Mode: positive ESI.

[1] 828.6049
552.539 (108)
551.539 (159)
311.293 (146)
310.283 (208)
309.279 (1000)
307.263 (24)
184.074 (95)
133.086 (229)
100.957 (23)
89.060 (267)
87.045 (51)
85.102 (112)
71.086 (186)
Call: Likely formula C42H82O14 ([M+NH4]+, ion C42H86NO14+). Eluted at 15.0 min.

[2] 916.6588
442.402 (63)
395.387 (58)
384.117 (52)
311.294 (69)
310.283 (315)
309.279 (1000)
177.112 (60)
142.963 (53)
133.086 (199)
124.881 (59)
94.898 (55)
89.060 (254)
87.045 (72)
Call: Best ion formula, uncertain: C46H94NO16+. Eluted at 15.0 min.

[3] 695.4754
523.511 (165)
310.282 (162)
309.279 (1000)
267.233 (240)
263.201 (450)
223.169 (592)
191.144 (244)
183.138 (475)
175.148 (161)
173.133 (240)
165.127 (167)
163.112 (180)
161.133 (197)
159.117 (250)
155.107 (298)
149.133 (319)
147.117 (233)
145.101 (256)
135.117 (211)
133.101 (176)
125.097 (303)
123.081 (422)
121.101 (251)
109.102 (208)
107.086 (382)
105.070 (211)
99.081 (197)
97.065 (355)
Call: Candidate ion formulas, none certain: C38H68N2O7P+ 0.20; C39H67O10+ 0.11. By mass alone: 173.133 C13H17+, 161.133 C12H17+, 159.117 C12H15+, 155.107 C9H15O2+, 149.133 C11H17+, 147.117 C11H15+, 145.101 C11H13+, 135.117 C10H15+, 133.101 C10H13+, 125.097 C8H13O+, 123.081 C8H11O+, 121.101 C9H13+, 109.102 C8H13+, 107.086 C8H11+, 105.070 C8H9+, 99.081 C6H11O+, 97.065 C6H9O+. Eluted at 15.0 min.

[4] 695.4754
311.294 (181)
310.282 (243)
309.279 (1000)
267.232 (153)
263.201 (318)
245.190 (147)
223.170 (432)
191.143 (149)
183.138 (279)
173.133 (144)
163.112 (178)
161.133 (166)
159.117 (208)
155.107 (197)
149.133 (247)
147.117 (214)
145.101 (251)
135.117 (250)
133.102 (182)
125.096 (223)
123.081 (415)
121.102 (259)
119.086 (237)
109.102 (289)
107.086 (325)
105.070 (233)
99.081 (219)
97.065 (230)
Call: Candidate ion formulas, none certain: C38H68N2O7P+ 0.16; C39H67O10+ 0.09. By mass alone: 173.133 C13H17+, 161.133 C12H17+, 159.117 C12H15+, 155.107 C9H15O2+, 149.133 C11H17+, 147.117 C11H15+, 145.101 C11H13+, 135.117 C10H15+, 133.102 C10H13+, 125.096 C8H13O+, 123.081 C8H11O+, 121.102 C9H13+, 119.086 C9H11+, 109.102 C8H13+, 107.086 C8H11+, 105.070 C8H9+, 99.081 C6H11O+, 97.065 C6H9O+. Eluted at 15.0 min.

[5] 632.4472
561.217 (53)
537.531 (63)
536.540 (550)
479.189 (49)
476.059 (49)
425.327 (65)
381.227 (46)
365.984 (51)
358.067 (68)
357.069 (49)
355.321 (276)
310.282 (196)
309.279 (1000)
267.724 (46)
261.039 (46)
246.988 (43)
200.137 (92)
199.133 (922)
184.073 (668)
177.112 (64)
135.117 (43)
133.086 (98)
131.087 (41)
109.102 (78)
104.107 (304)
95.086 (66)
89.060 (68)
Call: By mass alone: 133.086 C6H13O3+, 109.102 C8H13+, 104.107 C5H14NO+, 95.086 C7H11+, 89.060 C4H9O2+. Eluted at 15.0 min.

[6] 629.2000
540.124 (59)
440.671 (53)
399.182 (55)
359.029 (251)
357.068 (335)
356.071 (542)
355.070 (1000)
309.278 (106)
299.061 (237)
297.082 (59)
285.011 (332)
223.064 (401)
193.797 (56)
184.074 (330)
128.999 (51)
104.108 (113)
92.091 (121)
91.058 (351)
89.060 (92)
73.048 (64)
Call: Likely siloxane background ion. Estimated probability 0.95. Eluted at 15.1 min.

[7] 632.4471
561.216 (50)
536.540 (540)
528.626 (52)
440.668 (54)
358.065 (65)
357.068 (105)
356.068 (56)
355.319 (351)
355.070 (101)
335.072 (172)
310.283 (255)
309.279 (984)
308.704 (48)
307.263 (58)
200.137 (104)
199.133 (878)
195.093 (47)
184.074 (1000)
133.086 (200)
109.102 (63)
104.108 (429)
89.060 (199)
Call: By mass alone: 109.102 C8H13+, 104.108 C5H14NO+, 89.060 C4H9O2+. Eluted at 15.1 min.

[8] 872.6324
464.217 (48)
391.914 (50)
373.718 (58)
325.762 (56)
311.294 (314)
310.282 (320)
309.279 (1000) C20H37O2+
219.003 (48)
209.096 (243) C15H13O+
184.073 (82)
133.086 (258) C6H13O3+
101.972 (47)
89.061 (380) C4H9O2+
Call: Likely formula C44H86O15 ([M+NH4]+, ion C44H90NO15+). Estimated probability 0.77. Eluted at 15.1 min.
Structure candidates for C44H86O15 [M+NH4]+, most likely first: 0.20 CCCCCCCCC=CCCCCCCCC(=O)OCCOCCOCCOCCOCCOCCOCCOCCOCCOCCOCCOCCOCCO (in silico); 0.80 none of these

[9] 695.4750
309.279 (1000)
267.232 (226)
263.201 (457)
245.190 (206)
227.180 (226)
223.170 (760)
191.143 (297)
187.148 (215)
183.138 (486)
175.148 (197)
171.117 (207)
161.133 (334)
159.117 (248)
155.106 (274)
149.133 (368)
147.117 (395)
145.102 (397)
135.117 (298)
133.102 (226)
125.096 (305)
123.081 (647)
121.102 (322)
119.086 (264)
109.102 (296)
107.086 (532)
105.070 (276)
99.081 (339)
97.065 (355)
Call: Candidate ion formulas, none certain: C39H67O10+ 0.15. By mass alone: 171.117 C13H15+, 161.133 C12H17+, 159.117 C12H15+, 149.133 C11H17+, 147.117 C11H15+, 145.102 C11H13+, 135.117 C10H15+, 133.102 C10H13+, 125.096 C8H13O+, 123.081 C8H11O+, 121.102 C9H13+, 119.086 C9H11+, 109.102 C8H13+, 107.086 C8H11+, 105.070 C8H9+, 99.081 C6H11O+, 97.065 C6H9O+. Eluted at 15.1 min.

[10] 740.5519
552.536 (67)
551.531 (225)
508.423 (56) C27H58NO7+
314.276 (74)
313.276 (64) C19H37O3+
311.293 (224)
310.283 (98)
309.279 (1000) C20H37O2+
178.148 (50)
133.086 (107) C6H13O3+
111.117 (47) C8H15+
103.078 (48)
89.060 (309) C4H9O2+
85.102 (308) C6H13+
83.086 (106) C6H11+
71.086 (480) C5H11+
69.071 (67) C5H9+
57.071 (391) C4H9+
57.034 (104) C3H5O+
Call: Best ion formula, uncertain: C38H78NO12+. Estimated probability 0.73. Eluted at 15.1 min.

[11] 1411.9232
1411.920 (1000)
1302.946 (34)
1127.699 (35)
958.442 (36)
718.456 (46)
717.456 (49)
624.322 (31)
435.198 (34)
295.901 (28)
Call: Best ion formula, uncertain: C78H132NaO20+. This scan alone may not settle the call. Eluted at 15.1 min.

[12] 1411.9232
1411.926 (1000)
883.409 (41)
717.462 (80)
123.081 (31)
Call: Best ion formula, uncertain: C78H132NaO20+. Another ion of the same compound would help confirm this. Eluted at 15.1 min.

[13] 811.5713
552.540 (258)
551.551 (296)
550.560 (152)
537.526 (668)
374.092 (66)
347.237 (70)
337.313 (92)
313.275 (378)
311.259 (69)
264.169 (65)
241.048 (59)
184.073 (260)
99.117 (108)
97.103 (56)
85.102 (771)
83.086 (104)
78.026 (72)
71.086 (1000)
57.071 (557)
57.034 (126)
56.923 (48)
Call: By mass alone: 99.117 C7H15+, 85.102 C6H13+, 83.086 C6H11+, 71.086 C5H11+, 57.034 C3H5O+. Eluted at 15.1 min.

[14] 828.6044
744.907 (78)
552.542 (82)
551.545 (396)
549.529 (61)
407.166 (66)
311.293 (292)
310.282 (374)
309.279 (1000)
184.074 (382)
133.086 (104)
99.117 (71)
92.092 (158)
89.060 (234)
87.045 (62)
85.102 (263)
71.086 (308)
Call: By mass alone: 99.117 C7H15+, 89.060 C4H9O2+, 87.045 C4H7O2+, 85.102 C6H13+, 71.086 C5H11+. Eluted at 15.1 min.

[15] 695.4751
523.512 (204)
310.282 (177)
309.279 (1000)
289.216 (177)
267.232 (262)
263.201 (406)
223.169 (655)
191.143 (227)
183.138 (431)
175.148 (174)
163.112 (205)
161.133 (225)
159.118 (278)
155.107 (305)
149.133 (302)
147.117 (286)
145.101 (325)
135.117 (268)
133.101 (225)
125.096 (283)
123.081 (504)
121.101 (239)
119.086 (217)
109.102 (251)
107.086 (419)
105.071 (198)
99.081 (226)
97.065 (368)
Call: Candidate ion formulas, none certain: C38H68N2O7P+ 0.19; C39H67O10+ 0.12. By mass alone: 161.133 C12H17+, 159.118 C12H15+, 155.107 C9H15O2+, 149.133 C11H17+, 147.117 C11H15+, 145.101 C11H13+, 135.117 C10H15+, 133.101 C10H13+, 125.096 C8H13O+, 121.101 C9H13+, 119.086 C9H11+, 109.102 C8H13+, 107.086 C8H11+, 105.071 C8H9+, 99.081 C6H11O+, 97.065 C6H9O+. Eluted at 15.1 min.

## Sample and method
Source: Theonella swinhoei
Acquired on: Q Exactive
Preparation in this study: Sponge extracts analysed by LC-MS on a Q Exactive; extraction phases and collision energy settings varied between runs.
Study design: Extracts of Theonella swinhoei (white chemotype) sponges from Israel and Japan were analysed by LC-MS to study production of theonellamide peptides. Runs cover whole sponge, separated cell fractions and different extraction or acquisition settings.
Extract: 2-phase extraction
Title: Theonella swinhoei (white chemotype)
Repository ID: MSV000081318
